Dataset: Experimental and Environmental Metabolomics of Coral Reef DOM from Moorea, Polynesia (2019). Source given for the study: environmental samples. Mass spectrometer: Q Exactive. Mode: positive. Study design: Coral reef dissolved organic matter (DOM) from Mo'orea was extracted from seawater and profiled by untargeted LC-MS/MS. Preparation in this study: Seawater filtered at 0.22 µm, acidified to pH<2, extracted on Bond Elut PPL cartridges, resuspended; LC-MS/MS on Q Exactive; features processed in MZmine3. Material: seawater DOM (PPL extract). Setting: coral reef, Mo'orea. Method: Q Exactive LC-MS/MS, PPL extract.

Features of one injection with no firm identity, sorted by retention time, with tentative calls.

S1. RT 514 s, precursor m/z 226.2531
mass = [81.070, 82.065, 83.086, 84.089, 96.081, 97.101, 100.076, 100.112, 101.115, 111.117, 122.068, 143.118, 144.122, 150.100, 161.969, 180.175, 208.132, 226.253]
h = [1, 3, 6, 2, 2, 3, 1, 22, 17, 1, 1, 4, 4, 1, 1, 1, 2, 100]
ann = ["", "", "C6H11+ loss of C9H21N", "", "", "C7H13+ loss of C8H19N", "", "C6H14N+ loss of C9H18", "", "C8H15+ loss of C7H17N", "", "", "", "", "", "", "", "precursor"]
Call: Likely formula C15H31N ([M+H]+, ion C15H32N+). Estimated probability 0.89.

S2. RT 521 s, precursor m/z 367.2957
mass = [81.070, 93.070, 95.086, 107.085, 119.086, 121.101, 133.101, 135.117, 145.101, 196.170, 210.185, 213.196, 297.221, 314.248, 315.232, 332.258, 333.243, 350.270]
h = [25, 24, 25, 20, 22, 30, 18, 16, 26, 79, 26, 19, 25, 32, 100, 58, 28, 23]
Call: Mass differences fit NH3 to 350.270, H2O + NH3 to 332.258. Ranked ion formulas (unconfirmed): C21H39N2O3+ 0.93. If right, neutral C21H38N2O3, [M+H]+. Assuming C21H39N2O3+: fragment formulas: 350.270 C21H36NO3+, 332.258 C21H34NO2+, 314.248 C21H32NO+, 213.196 C12H25N2O+, 210.185 C13H24NO+, 196.170 C12H22NO+, 145.101 C11H13+, 135.117 C10H15+, 133.101 C10H13+, 121.101 C9H13+, 119.086 C9H11+, 107.085 C8H11+, 95.086 C7H11+, 93.070 C7H9+, 81.070 C6H9+. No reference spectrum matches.

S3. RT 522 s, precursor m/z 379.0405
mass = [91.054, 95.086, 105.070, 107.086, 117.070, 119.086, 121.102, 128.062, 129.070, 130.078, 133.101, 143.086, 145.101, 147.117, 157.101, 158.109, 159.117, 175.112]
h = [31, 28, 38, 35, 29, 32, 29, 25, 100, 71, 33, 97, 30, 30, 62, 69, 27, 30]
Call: Low-mass fragments fit 159.117 C12H15+, 157.101 C12H13+, 147.117 C11H15+, 145.101 C11H13+, 143.086 C11H11+, 133.101 C10H13+, 129.070 C10H9+, 121.102 C9H13+, 119.086 C9H11+, 117.070 C9H9+, 107.086 C8H11+, 105.070 C8H9+, 95.086 C7H11+, 91.054 C7H7+. Ranked ion formulas (unconfirmed): C12H17ClNaO10+ 0.15; C15H16BrN4O3+ 0.09; C18H16ClO5S+ 0.09. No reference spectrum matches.

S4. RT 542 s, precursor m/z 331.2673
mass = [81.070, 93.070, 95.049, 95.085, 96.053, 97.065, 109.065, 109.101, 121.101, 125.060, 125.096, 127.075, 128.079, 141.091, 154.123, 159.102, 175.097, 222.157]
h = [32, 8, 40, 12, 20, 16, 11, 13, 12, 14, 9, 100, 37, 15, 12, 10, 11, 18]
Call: Low-mass fragments fit 127.075 C7H11O2+, 125.096 C8H13O+, 125.060 C7H9O2+, 121.101 C9H13+, 109.101 C8H13+, 109.065 C7H9O+, 97.065 C6H9O+, 95.085 C7H11+, 95.049 C6H7O+, 93.070 C7H9+, 81.070 C6H9+. Formula: undetermined. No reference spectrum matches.

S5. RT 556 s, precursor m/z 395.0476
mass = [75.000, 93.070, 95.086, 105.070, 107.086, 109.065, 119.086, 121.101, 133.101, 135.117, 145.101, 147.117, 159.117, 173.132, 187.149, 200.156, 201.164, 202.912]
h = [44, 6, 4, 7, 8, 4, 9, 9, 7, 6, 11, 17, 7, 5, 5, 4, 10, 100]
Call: Low-mass fragments fit 159.117 C12H15+, 147.117 C11H15+, 145.101 C11H13+, 135.117 C10H15+, 133.101 C10H13+, 121.101 C9H13+, 119.086 C9H11+, 107.086 C8H11+, 105.070 C8H9+, 93.070 C7H9+. Formula: undetermined. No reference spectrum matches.

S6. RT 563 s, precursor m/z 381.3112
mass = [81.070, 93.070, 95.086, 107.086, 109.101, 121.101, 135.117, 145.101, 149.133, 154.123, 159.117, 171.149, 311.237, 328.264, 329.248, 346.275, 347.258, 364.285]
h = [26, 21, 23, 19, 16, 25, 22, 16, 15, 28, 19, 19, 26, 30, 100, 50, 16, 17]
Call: Mass differences fit NH3 to 364.285, H2O + NH3 to 346.275. Ranked ion formulas (unconfirmed): C22H41N2O3+ 0.95. If right, neutral C22H40N2O3, [M+H]+. Assuming C22H41N2O3+: fragments: 364.285 C22H38NO3+, 346.275 C22H36NO2+, 328.264 C22H34NO+, 171.149 C9H19N2O+, 159.117 C12H15+, 154.123 C9H16NO+, 149.133 C11H17+, 145.101 C11H13+, 135.117 C10H15+, 121.101 C9H13+, 109.101 C8H13+, 107.086 C8H11+, 95.086 C7H11+, 93.070 C7H9+, 81.070 C6H9+. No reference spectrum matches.

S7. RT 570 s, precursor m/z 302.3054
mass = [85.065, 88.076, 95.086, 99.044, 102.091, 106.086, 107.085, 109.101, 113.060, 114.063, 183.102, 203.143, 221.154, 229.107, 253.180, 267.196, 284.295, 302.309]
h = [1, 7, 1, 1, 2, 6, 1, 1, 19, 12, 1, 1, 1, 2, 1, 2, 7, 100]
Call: Mass differences fit H2O to 284.295. Low-mass fragments fit 106.086 C4H12NO2+, 102.091 C5H12NO+, 88.076 C4H10NO+, 85.065 C5H9O+. Formula: undetermined. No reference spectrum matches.

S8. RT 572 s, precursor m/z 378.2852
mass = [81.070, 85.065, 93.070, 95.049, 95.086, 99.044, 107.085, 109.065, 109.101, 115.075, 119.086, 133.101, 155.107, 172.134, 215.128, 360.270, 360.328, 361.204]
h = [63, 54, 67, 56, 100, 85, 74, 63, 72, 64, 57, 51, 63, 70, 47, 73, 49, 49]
ann = ["C6H9+", "C5H9O+", "C7H9+", "C6H7O+", "C7H11+", "C5H7O2+", "C8H11+", "C7H9O+", "C8H13+", "C6H11O2+", "C9H11+", "C10H13+", "C9H15O2+", "C9H18NO2+", "", "", "", ""]
Call: Best ion formula, uncertain: C19H40NO6+. Estimated probability 0.56.

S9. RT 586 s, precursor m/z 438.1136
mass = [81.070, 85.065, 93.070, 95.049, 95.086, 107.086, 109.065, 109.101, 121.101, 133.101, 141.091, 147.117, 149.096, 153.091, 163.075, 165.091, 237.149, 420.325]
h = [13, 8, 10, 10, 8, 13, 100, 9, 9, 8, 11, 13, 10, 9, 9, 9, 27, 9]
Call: Low-mass fragments fit 153.091 C9H13O2+, 149.096 C10H13O+, 147.117 C11H15+, 141.091 C8H13O2+, 133.101 C10H13+, 121.101 C9H13+, 109.101 C8H13+, 109.065 C7H9O+, 107.086 C8H11+, 95.086 C7H11+, 95.049 C6H7O+, 93.070 C7H9+, 85.065 C5H9O+, 81.070 C6H9+. Ranked ion formulas (unconfirmed): C14H26NNaO11P+ 0.17. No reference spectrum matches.

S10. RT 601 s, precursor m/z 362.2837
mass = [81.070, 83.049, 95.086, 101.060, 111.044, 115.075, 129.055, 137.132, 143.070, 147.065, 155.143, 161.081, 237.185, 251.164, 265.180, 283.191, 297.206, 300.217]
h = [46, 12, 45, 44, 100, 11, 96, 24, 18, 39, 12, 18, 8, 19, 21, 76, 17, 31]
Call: Low-mass fragments fit 161.081 C7H13O4+, 155.143 C10H19O+, 147.065 C6H11O4+, 143.070 C7H11O3+, 137.132 C10H17+, 129.055 C6H9O3+, 115.075 C6H11O2+, 111.044 C6H7O2+, 101.060 C5H9O2+, 95.086 C7H11+, 83.049 C5H7O+, 81.070 C6H9+. Formula: undetermined. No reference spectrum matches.

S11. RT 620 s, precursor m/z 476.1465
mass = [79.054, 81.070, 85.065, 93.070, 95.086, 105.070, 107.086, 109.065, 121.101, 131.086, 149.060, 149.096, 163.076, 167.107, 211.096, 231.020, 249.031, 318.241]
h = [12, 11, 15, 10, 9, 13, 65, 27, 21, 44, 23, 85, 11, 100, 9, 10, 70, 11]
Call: Low-mass fragments fit 149.096 C10H13O+, 131.086 C10H11+, 121.101 C9H13+, 109.065 C7H9O+, 107.086 C8H11+, 105.070 C8H9+, 95.086 C7H11+, 93.070 C7H9+, 85.065 C5H9O+, 81.070 C6H9+, 79.054 C6H7+. Ranked ion formulas (unconfirmed): C23H27NO8P+ 0.21. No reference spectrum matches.

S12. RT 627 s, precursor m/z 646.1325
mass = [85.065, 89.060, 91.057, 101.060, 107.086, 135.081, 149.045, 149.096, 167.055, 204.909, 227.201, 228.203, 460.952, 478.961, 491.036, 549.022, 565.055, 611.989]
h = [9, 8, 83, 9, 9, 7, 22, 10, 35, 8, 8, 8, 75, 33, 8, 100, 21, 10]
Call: Low-mass fragments fit 149.096 C10H13O+, 149.045 C5H9O5+, 135.081 C9H11O+, 107.086 C8H11+, 101.060 C5H9O2+, 89.060 C4H9O2+, 85.065 C5H9O+. Formula: undetermined. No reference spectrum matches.

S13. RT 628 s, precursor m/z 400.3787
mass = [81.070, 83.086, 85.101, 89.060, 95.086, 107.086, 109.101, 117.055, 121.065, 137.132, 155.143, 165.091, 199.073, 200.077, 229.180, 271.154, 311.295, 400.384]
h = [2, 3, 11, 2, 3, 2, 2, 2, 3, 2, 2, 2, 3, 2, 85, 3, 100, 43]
ann = ["", "", "C6H13+", "", "", "", "", "", "", "", "", "", "", "", "C13H25O3+ loss of C11H25N", "", "C20H39O2+ loss of C4H11NO", ""]
Call: Best ion formula, uncertain: C24H50NO3+. Estimated probability 0.76.

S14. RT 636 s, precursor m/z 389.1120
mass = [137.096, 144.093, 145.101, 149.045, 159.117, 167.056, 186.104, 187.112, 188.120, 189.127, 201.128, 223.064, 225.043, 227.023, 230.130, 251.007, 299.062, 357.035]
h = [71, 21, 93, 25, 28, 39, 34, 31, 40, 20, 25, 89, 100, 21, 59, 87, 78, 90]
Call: Low-mass fragments fit 159.117 C12H15+, 145.101 C11H13+, 137.096 C9H13O+. Formula: undetermined. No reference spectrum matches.

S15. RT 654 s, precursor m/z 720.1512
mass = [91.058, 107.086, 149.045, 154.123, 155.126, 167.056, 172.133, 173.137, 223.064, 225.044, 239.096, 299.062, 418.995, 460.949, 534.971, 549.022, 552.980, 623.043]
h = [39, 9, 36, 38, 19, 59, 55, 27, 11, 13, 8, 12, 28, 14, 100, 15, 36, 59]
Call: Low-mass fragments fit 172.133 C9H18NO2+, 154.123 C9H16NO+, 149.045 C5H9O5+, 107.086 C8H11+. Formula: undetermined. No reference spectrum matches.

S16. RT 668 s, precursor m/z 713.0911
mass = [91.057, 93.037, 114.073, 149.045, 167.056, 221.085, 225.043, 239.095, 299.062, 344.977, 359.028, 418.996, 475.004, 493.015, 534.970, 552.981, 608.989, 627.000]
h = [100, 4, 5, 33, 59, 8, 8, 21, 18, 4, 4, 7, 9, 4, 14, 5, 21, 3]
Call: Reads as siloxane background ion. Estimated probability 0.95.

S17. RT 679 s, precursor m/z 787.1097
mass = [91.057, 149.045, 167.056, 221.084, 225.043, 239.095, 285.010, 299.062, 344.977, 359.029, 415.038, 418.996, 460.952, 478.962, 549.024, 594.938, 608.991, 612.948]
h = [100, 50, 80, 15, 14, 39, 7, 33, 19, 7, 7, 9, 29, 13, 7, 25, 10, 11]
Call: Reads as siloxane background ion. Estimated probability 0.95.

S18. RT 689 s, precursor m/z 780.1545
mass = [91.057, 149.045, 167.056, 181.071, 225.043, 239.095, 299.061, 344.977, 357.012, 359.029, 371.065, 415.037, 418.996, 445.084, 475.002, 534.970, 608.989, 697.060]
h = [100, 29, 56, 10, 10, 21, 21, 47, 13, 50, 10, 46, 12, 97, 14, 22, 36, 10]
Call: Low-mass fragments fit 149.045 C5H9O5+. Formula: undetermined. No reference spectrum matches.

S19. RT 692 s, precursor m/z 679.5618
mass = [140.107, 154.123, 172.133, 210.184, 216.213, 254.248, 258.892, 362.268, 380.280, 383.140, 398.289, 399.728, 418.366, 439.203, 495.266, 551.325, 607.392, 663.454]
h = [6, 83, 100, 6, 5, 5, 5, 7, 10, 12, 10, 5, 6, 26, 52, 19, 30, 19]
ann = ["C8H14NO+", "C9H16NO+", "C9H18NO2+", "C13H24NO+", "", "C16H32NO+", "", "C22H36NO3+", "C22H38NO4+", "", "C22H40NO5+", "", "", "", "", "", "", ""]
Call: Best ion formula, uncertain: C40H75N2O6+. Estimated probability 0.68.

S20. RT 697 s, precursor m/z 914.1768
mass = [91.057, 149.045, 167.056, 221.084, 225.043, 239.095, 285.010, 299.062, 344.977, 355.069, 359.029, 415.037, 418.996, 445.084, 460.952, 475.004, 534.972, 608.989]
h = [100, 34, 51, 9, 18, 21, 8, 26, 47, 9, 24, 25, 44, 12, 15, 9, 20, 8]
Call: Reads as siloxane background ion. Estimated probability 0.95.

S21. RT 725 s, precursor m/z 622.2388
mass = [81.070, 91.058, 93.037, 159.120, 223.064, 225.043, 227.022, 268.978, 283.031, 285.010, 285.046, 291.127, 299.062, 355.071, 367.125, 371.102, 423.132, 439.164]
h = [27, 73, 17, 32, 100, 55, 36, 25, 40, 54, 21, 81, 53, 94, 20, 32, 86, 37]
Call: Low-mass fragments fit 81.070 C6H9+. Formula: undetermined. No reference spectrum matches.

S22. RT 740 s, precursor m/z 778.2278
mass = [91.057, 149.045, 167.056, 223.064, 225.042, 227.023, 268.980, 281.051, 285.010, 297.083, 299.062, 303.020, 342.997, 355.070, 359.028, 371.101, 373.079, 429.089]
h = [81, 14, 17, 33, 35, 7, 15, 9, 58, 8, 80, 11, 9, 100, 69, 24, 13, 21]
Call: Reads as siloxane background ion. Estimated probability 0.95.

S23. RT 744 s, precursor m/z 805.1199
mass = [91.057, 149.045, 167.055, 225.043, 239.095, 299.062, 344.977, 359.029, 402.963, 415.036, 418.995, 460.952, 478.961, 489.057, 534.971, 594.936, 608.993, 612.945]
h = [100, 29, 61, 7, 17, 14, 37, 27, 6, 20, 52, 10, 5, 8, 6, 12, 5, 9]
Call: Reads as siloxane background ion. Estimated probability 0.95.

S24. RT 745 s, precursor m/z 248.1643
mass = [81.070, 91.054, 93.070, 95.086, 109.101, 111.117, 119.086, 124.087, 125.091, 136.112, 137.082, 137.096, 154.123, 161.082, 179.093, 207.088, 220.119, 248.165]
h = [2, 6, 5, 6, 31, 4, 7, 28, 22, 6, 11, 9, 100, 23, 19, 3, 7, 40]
ann = ["", "C7H7+ loss of C8H15NO2", "C7H9+ loss of C8H13NO2", "C7H11+ loss of C8H11NO2", "C8H13+ loss of C7H9NO2", "C8H15+ loss of C7H7NO2", "C9H11+ loss of C6H11NO2", "", "", "C9H14N+ loss of C6H8O2", "", "C9H13O+ loss of C6H9NO", "C9H16NO+ loss of C6H6O", "", "", "", "", "precursor"]
Call: Best ion formula, uncertain: C15H22NO2+. Estimated probability 0.80.

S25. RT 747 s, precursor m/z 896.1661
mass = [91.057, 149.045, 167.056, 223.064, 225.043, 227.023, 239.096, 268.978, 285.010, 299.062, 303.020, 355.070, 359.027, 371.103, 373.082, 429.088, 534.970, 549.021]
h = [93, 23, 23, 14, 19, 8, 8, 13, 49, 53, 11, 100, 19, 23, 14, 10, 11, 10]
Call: Reads as siloxane background ion. Estimated probability 0.95.
